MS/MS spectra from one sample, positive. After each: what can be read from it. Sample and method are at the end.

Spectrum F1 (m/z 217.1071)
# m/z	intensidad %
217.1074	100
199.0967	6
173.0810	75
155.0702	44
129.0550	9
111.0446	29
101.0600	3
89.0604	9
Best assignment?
Tentatively Lactone G (AA-DEG), O=C1CCCCC(=O)OCCOCCO1 (C10H16O5, [M+H]+). A better scan would help confirm this. Observed at 1202 s.
Possible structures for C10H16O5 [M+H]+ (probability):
  Lactone G (AA-DEG), O=C1CCCCC(=O)OCCOCCO1: 0.58
  other: 0.42
Annotated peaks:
  m/z 217.1074 C10H17O5+ (precursor)
  m/z 199.0967 C10H15O4+ (H2O lost)
  m/z 173.0810 C8H13O4+ (C2H4O lost)
  m/z 155.0702 C8H11O3+ (C2H6O2 lost)
  m/z 129.0550 C6H9O3+ (C4H8O2 lost)
  m/z 111.0446 C6H7O2+
  m/z 101.0600 C5H9O2+
  m/z 89.0604 C4H9O2+

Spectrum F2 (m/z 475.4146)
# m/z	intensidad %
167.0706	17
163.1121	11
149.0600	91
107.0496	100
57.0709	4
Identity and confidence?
Likely octadecyl 3-(3-tert-butyl-4-hydroxyphenyl)propanoate, CCCCCCCCCCCCCCCCCCOC(=O)CCc1ccc(O)c(C(C)(C)C)c1 or a close isomer (C31H54O3, [M+H]+). Class: Fatty Acyls. Observed at 1187 s.
Possible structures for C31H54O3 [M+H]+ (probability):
  octadecyl 3-(3-tert-butyl-4-hydroxyphenyl)propanoate, CCCCCCCCCCCCCCCCCCOC(=O)CCc1ccc(O)c(C(C)(C)C)c1: 0.71
  tetradecyl 3-(3,5-ditert-butyl-4-hydroxyphenyl)propanoate, CCCCCCCCCCCCCCOC(=O)CCc1cc(C(C)(C)C)c(O)c(C(C)(C)C)c1: 0.04
  other: 0.25
Annotated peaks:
  m/z 167.0706 C9H11O3+
  m/z 163.1121 C11H15O+
  m/z 149.0600 C9H9O2+
  m/z 107.0496 C7H7O+
  m/z 57.0709 C4H9+

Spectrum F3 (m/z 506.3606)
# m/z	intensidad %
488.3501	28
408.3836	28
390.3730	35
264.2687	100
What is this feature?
Probably CerP 26:1;O2, C26H52NO6P, as [M+H]+. Observed at 1182 s.
Annotated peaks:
  m/z 488.3501 C26H51NO5P+ (H2O lost)
  m/z 408.3836 C26H50NO2+ (H3PO4 lost)
  m/z 264.2687 C18H34N+

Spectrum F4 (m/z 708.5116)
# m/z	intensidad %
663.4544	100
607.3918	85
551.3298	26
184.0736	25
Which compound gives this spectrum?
Mass differences fit C2H7N to 663.4544. Formula candidates: C44H71NO4P+, score 0.21. Observed at 1198 s.

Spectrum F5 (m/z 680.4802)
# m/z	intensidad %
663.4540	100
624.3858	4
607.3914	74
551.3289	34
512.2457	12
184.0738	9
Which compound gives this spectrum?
Tentatively Tris(2,4-di-tert-butylphenyl)phosphate, CC(C)(C)c1ccc(OP(=O)(Oc2ccc(C(C)(C)C)cc2C(C)(C)C)Oc2ccc(C(C)(C)C)cc2C(C)(C)C)c(C(C)(C)C)c1 (C42H63O4P, [M+NH4]+). Class: Organic phosphoric acids and derivatives. A better scan would help confirm this. Observed at 1192 s.
Possible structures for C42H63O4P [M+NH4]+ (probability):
  Tris(2,4-di-tert-butylphenyl)phosphate, CC(C)(C)c1ccc(OP(=O)(Oc2ccc(C(C)(C)C)cc2C(C)(C)C)Oc2ccc(C(C)(C)C)cc2C(C)(C)C)c(C(C)(C)C)c1: 0.68
  tris(3,5-ditert-butylphenyl) phosphate, CC(C)(C)c1cc(OP(=O)(Oc2cc(C(C)(C)C)cc(C(C)(C)C)c2)Oc2cc(C(C)(C)C)cc(C(C)(C)C)c2)cc(C(C)(C)C)c1: 0.03
  other: 0.29
Annotated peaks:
  m/z 663.4540 C42H64O4P+ (NH3 lost)
  m/z 607.3914 C38H56O4P+ (C4H11N lost)
  m/z 551.3289 C34H48O4P+

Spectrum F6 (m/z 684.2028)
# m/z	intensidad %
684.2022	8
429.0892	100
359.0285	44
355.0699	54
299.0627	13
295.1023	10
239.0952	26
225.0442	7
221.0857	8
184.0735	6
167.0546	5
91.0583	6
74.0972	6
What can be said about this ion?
Likely siloxane background ion. Observed at 1193 s.

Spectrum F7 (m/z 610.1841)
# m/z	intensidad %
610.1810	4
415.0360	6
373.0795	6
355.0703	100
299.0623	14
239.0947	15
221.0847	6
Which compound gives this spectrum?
Likely siloxane background ion. Observed at 1192 s.

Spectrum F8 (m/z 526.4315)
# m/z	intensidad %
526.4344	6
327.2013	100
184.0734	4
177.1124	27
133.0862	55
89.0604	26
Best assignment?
C27H60NO8+; most likely C27H56O8 as [M+NH4]+. No structure assigned. Class: Organooxygen compounds. Observed at 1195 s.
Annotated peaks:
  m/z 526.4344 C27H60NO8+ (precursor)
  m/z 327.2013 C14H31O8+

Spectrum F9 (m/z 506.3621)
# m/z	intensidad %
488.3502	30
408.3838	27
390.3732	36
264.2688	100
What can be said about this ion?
Probably CerP 26:1;O2, C26H52NO6P, as [M+H]+. Observed at 1202 s.
Annotated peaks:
  m/z 488.3502 C26H51NO5P+ (H2O lost)
  m/z 408.3838 C26H50NO2+ (H3PO4 lost)
  m/z 264.2688 C18H34N+

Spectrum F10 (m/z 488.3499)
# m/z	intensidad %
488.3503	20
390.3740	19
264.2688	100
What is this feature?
Probably CerP 26:1;O2, C26H52NO6P, as [M+H-H2O]+. Observed at 1201 s.
Annotated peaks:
  m/z 488.3503 C26H51NO5P+ (precursor)
  m/z 390.3740 C26H48NO+ (H3PO4 lost)
  m/z 264.2688 C18H34N+

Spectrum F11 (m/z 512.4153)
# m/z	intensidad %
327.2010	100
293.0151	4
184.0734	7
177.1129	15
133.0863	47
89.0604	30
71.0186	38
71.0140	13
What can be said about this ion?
Tentatively Dodecylheptaglycol, CCCCCCCCCCCCOCCOCCOCCOCCOCCOCCOCCO or a related isomer (C26H54O8, [M+NH4]+). Class: Organooxygen compounds. Observed at 1198 s.
Possible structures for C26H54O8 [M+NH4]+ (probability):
  Dodecylheptaglycol, CCCCCCCCCCCCOCCOCCOCCOCCOCCOCCOCCO: 0.29
  other: 0.71
Annotated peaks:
  m/z 327.2010 C14H31O8+
  m/z 177.1129 C8H17O4+
  m/z 133.0863 C6H13O3+
  m/z 89.0604 C4H9O2+

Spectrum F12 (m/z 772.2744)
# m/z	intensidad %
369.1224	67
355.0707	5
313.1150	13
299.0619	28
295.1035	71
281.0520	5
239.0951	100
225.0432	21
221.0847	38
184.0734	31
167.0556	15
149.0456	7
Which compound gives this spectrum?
Likely siloxane background ion. A better scan would help confirm this. Observed at 1197 s.

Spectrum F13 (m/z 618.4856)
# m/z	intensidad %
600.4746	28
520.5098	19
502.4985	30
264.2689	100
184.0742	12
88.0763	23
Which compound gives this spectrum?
Probably CerP 34:1;O2, C34H68NO6P, as [M+H]+. Observed at 1185 s.
Annotated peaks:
  m/z 600.4746 C34H67NO5P+ (H2O lost)
  m/z 520.5098 C34H66NO2+ (H3PO4 lost)
  m/z 264.2689 C18H34N+
  m/z 88.0763 C4H10NO+

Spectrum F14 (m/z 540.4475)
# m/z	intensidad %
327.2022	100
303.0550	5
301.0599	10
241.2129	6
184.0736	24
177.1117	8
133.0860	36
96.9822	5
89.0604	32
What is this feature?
Tentatively CCCCCCCCCCCCCCOCCOCCOCCOCCOCCOCCOCCO or a related isomer (C28H58O8, [M+NH4]+). Class: Organooxygen compounds. Observed at 1198 s.
Possible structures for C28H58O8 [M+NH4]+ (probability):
  CCCCCCCCCCCCCCOCCOCCOCCOCCOCCOCCOCCO: 0.57
  other: 0.43
Annotated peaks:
  m/z 327.2022 C14H31O8+

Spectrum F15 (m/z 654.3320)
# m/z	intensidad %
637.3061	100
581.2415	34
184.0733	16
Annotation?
Tentatively CC(C)(C)c1ccc(OP2(=O)OCC3(CO2)COP(=O)(Oc2ccc(C(C)(C)C)cc2C(C)(C)C)OC3)c(C(C)(C)C)c1 (C33H50O8P2, [M+NH4]+). A better scan would help confirm this. Observed at 1194 s.
Possible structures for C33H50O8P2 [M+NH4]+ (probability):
  CC(C)(C)c1ccc(OP2(=O)OCC3(CO2)COP(=O)(Oc2ccc(C(C)(C)C)cc2C(C)(C)C)OC3)c(C(C)(C)C)c1: 0.58
  other: 0.42
Annotated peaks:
  m/z 637.3061 C33H51O8P2+ (NH3 lost)

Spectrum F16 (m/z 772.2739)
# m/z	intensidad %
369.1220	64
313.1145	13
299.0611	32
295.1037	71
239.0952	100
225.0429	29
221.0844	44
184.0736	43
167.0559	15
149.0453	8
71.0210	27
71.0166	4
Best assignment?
Likely siloxane background ion. Observed at 1186 s.

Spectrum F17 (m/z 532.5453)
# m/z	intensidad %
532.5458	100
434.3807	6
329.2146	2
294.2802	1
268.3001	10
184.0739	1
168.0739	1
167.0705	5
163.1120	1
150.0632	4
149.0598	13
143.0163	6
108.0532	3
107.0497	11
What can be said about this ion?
Small ions: 163.1120 C11H15O+, 107.0497 C7H7O+. Observed at 1187 s.

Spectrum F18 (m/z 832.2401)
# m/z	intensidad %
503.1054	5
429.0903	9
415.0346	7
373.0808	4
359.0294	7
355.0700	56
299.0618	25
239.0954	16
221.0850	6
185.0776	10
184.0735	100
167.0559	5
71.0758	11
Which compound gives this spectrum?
Likely siloxane background ion. Observed at 1195 s.

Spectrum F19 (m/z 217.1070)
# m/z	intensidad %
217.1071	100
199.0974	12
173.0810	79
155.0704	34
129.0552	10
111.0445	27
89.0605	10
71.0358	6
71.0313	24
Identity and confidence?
Tentatively Lactone G (AA-DEG), O=C1CCCCC(=O)OCCOCCO1 (C10H16O5, [M+H]+). A better scan would help confirm this. Observed at 1181 s.
Possible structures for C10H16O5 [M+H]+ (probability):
  Lactone G (AA-DEG), O=C1CCCCC(=O)OCCOCCO1: 0.58
  other: 0.42
Annotated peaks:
  m/z 217.1071 C10H17O5+ (precursor)
  m/z 199.0974 C10H15O4+ (H2O lost)
  m/z 173.0810 C8H13O4+ (C2H4O lost)
  m/z 155.0704 C8H11O3+ (C2H6O2 lost)
  m/z 129.0552 C6H9O3+ (C4H8O2 lost)
  m/z 111.0445 C6H7O2+
  m/z 89.0605 C4H9O2+

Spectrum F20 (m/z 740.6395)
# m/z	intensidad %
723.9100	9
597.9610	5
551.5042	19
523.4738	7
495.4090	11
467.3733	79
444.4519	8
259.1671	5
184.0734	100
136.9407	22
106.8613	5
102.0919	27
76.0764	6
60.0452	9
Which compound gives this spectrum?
Small ions: 102.0919 C5H12NO+, 76.0764 C3H10NO+. Observed at 1188 s.

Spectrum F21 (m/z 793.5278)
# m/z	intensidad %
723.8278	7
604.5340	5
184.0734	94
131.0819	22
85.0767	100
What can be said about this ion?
Small ions: 131.0819 C5H11N2O2+, 85.0767 C4H9N2+. Observed at 1184 s.

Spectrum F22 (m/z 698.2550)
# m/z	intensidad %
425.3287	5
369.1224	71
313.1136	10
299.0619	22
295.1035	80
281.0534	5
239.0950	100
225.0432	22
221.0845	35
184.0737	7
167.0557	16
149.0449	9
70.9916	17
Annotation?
Likely siloxane background ion. A better scan would help confirm this. Observed at 1185 s.

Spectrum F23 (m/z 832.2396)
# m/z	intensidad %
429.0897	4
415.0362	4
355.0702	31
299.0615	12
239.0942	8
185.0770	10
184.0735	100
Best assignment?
Likely siloxane background ion. Observed at 1183 s.

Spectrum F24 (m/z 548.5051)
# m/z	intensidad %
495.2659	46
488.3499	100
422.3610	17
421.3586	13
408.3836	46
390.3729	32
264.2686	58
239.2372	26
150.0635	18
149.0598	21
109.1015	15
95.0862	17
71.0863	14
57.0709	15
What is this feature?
The ion is C35H66NO3+. Class: Fatty Acyls. A better scan would help confirm this. Observed at 1182 s.
Annotated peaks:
  m/z 408.3836 C26H50NO2+
  m/z 390.3729 C26H48NO+
  m/z 264.2686 C18H34N+
  m/z 239.2372 C16H31O+
  m/z 149.0598 C9H9O2+
  m/z 109.1015 C8H13+
  m/z 95.0862 C7H11+
  m/z 71.0863 C5H11+
  m/z 57.0709 C4H9+

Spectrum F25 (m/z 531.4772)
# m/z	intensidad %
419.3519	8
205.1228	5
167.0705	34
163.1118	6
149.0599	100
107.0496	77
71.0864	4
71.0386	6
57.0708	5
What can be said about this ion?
Likely Irganox 1076, CCCCCCCCCCCCCCCCCCOC(=O)CCc1cc(C(C)(C)C)c(O)c(C(C)(C)C)c1 or a close isomer (C35H62O3, [M+H]+). Class: Fatty Acyls. Observed at 1182 s.
Possible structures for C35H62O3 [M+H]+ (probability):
  Irganox 1076, CCCCCCCCCCCCCCCCCCOC(=O)CCc1cc(C(C)(C)C)c(O)c(C(C)(C)C)c1: 0.76
  octadecyl 3-[3,5-di(butan-2-yl)-4-hydroxyphenyl]propanoate, CCCCCCCCCCCCCCCCCCOC(=O)CCc1cc(C(C)CC)c(O)c(C(C)CC)c1: 0.04
  other: 0.20
Annotated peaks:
  m/z 419.3519 C27H47O3+
  m/z 205.1228 C13H17O2+
  m/z 167.0705 C9H11O3+
  m/z 163.1118 C11H15O+
  m/z 149.0599 C9H9O2+
  m/z 107.0496 C7H7O+
  m/z 71.0864 C5H11+
  m/z 57.0708 C4H9+

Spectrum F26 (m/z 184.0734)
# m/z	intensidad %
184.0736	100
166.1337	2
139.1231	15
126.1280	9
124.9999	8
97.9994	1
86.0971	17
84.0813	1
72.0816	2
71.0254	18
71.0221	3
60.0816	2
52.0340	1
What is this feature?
The ion is C5H15NO4P+. Observed at 1189 s.

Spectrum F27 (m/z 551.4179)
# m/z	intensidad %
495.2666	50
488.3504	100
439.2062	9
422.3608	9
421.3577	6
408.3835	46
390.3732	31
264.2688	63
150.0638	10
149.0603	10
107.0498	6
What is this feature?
Tentative composition C28H60N2O6P+. Observed at 1192 s.
Annotated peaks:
  m/z 488.3504 C26H51NO5P+ (C2H9NO lost)
  m/z 421.3577 C22H50N2O3P+
  m/z 408.3835 C26H50NO2+
  m/z 390.3732 C26H48NO+
  m/z 264.2688 C18H34N+
  m/z 149.0603 C9H9O2+
  m/z 107.0498 C7H7O+

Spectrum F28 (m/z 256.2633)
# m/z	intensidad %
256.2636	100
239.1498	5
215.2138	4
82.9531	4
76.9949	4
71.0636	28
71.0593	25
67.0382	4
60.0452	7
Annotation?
Tentative composition C16H34NO+. A better scan would help confirm this. Observed at 1195 s.

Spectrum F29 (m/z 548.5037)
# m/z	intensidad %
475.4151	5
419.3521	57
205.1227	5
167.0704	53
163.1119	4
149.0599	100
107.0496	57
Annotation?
Likely Irganox 1076, CCCCCCCCCCCCCCCCCCOC(=O)CCc1cc(C(C)(C)C)c(O)c(C(C)(C)C)c1 or a close isomer (C35H62O3, [M+NH4]+). Class: Fatty Acyls. Observed at 1193 s.
Possible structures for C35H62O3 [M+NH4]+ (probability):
  Irganox 1076, CCCCCCCCCCCCCCCCCCOC(=O)CCc1cc(C(C)(C)C)c(O)c(C(C)(C)C)c1: 0.73
  octadecyl 3-(2,3-ditert-butyl-4-hydroxyphenyl)propanoate, CCCCCCCCCCCCCCCCCCOC(=O)CCc1ccc(O)c(C(C)(C)C)c1C(C)(C)C: 0.05
  other: 0.22
Annotated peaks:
  m/z 475.4151 C31H55O3+ (C4H11N lost)
  m/z 419.3521 C27H47O3+
  m/z 205.1227 C13H17O2+
  m/z 167.0704 C9H11O3+
  m/z 163.1119 C11H15O+
  m/z 149.0599 C9H9O2+
  m/z 107.0496 C7H7O+

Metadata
MS platform: Q Exactive
Preparation in this study: Mouse whole brain chloroform lipid extract diluted 3x; reverse phase LC, Q Exactive, positive electrospray, MS/MS with inclusion list at several collision energies.
Sample: material: lipid standard mix; run type: standard; method: reverse phase LC, Q Exactive, positive mode
Project: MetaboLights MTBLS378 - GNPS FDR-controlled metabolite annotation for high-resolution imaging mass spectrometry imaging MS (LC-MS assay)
Tags: GNPS Metabolomics MetaboLights
